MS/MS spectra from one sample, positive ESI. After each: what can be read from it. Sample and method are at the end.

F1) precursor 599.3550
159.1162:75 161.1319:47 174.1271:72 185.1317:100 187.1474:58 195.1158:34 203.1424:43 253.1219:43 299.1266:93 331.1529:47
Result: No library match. Formula: undetermined. By mass alone: 174.1271 C12H16N+, 161.1319 C12H17+, 159.1162 C12H15+. RT 658 s.

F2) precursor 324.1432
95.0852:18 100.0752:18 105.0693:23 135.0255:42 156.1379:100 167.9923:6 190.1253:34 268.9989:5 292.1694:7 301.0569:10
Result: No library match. Formula: undetermined. By mass alone: 156.1379 C9H18NO+, 105.0693 C8H9+, 100.0752 C5H10NO+, 95.0852 C7H11+. RT 660 s.

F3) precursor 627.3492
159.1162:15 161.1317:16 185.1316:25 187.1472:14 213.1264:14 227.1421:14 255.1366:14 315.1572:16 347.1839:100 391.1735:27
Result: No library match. Formula: undetermined. By mass alone: 161.1317 C12H17+, 159.1162 C12H15+. RT 661 s.

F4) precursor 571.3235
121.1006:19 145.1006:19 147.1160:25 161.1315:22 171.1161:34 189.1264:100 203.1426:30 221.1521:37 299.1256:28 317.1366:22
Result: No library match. Formula: undetermined. By mass alone: 171.1161 C13H15+, 161.1315 C12H17+, 147.1160 C11H15+, 145.1006 C11H13+, 121.1006 C9H13+. RT 661 s.

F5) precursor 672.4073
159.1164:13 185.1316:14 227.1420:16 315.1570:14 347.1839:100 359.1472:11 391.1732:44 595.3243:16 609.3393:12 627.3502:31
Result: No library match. Formula: undetermined. By mass alone: 159.1164 C12H15+. RT 662 s.

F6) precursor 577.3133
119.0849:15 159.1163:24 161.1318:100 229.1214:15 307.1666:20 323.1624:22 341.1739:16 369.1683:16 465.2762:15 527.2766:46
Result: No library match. Formula: undetermined. By mass alone: 161.1318 C12H17+, 159.1163 C12H15+, 119.0849 C9H11+. RT 663 s.

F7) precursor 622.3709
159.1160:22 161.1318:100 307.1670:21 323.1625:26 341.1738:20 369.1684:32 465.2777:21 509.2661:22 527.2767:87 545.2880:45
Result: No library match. Formula: undetermined. By mass alone: 161.1318 C12H17+, 159.1160 C12H15+. RT 663 s.

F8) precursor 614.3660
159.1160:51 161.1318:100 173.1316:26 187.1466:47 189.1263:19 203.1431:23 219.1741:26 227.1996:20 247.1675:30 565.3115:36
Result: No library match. Formula: undetermined. By mass alone: 173.1316 C13H17+, 161.1318 C12H17+, 159.1160 C12H15+. RT 666 s.

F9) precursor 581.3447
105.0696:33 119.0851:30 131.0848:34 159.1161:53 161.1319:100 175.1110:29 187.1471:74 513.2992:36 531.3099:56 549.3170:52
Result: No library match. Formula: undetermined. By mass alone: 161.1319 C12H17+, 159.1161 C12H15+, 131.0848 C10H11+, 119.0851 C9H11+, 105.0696 C8H9+. RT 668 s.

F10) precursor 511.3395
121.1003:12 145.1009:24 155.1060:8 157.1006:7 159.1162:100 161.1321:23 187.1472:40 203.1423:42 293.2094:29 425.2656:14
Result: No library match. Formula: undetermined. By mass alone: 161.1321 C12H17+, 159.1162 C12H15+, 157.1006 C12H13+, 155.1060 C9H15O2+, 145.1009 C11H13+, 121.1003 C9H13+. RT 669 s.

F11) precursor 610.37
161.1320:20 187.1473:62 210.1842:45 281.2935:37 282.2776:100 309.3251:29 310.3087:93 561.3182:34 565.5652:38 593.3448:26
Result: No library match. Formula: undetermined. By mass alone: 161.1320 C12H17+. RT 672 s.

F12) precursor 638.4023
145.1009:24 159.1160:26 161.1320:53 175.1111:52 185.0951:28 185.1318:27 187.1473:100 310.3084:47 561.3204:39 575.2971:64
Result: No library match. Formula: undetermined. By mass alone: 161.1320 C12H17+, 159.1160 C12H15+, 145.1009 C11H13+. RT 672 s.

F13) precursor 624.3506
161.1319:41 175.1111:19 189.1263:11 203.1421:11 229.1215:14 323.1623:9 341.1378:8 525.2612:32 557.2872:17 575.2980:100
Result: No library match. Formula: undetermined. By mass alone: 161.1319 C12H17+. RT 673 s.

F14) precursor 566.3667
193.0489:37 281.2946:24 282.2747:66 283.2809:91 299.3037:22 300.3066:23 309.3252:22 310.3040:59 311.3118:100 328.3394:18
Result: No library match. Formula: undetermined. RT 676 s.

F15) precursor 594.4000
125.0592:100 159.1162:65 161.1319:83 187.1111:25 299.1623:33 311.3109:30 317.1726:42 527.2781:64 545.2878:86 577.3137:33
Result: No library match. Formula: undetermined. By mass alone: 161.1319 C12H17+, 159.1162 C12H15+, 125.0592 C7H9O2+. RT 676 s.

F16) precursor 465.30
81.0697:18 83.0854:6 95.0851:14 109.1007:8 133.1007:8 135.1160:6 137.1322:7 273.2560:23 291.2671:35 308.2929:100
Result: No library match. Formula: undetermined. By mass alone: 137.1322 C10H17+, 135.1160 C10H15+, 133.1007 C10H13+, 109.1007 C8H13+, 95.0851 C7H11+, 83.0854 C6H11+, 81.0697 C6H9+. RT 682 s.

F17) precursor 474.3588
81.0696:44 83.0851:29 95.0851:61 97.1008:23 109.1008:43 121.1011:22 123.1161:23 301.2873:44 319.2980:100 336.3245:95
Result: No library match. Formula: undetermined. By mass alone: 123.1161 C9H15+, 121.1011 C9H13+, 109.1008 C8H13+, 97.1008 C7H13+, 95.0851 C7H11+, 83.0851 C6H11+, 81.0696 C6H9+. RT 683 s.

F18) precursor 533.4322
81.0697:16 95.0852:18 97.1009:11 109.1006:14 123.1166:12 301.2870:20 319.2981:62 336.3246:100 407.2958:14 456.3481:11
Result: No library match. Formula: undetermined. By mass alone: 123.1166 C9H15+, 109.1006 C8H13+, 97.1009 C7H13+, 95.0852 C7H11+, 81.0697 C6H9+. RT 691 s.

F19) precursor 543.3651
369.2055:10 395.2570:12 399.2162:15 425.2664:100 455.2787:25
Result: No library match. Formula: undetermined. RT 696 s.

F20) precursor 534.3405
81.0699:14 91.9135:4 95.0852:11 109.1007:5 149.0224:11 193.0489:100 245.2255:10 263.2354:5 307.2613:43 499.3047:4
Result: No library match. Formula: undetermined. By mass alone: 109.1007 C8H13+, 95.0852 C7H11+, 81.0699 C6H9+. RT 698 s.

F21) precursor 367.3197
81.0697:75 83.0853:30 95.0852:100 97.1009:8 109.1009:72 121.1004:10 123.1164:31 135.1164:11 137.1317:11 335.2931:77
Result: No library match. Formula: undetermined. By mass alone: 137.1317 C10H17+, 135.1164 C10H15+, 123.1164 C9H15+, 121.1004 C9H13+, 109.1009 C8H13+, 97.1009 C7H13+, 95.0852 C7H11+, 83.0853 C6H11+, 81.0697 C6H9+. RT 706 s.

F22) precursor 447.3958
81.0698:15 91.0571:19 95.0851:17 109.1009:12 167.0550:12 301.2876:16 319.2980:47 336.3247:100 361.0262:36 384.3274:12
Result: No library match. Formula: undetermined. By mass alone: 109.1009 C8H13+, 95.0851 C7H11+, 81.0698 C6H9+. RT 717 s.

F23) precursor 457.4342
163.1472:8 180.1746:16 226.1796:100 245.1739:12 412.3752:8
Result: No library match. Formula: undetermined. By mass alone: 163.1472 C12H19+. RT 726 s.

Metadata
Source given for the study: environmental samples
Acquired on: Q Exactive
Extract: solid phase extraction (PPL), methanol
Method: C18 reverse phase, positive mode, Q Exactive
Material: soil dissolved organic matter
Setting: Amazon rain-forest soil
Study: Soil DOM
Keywords: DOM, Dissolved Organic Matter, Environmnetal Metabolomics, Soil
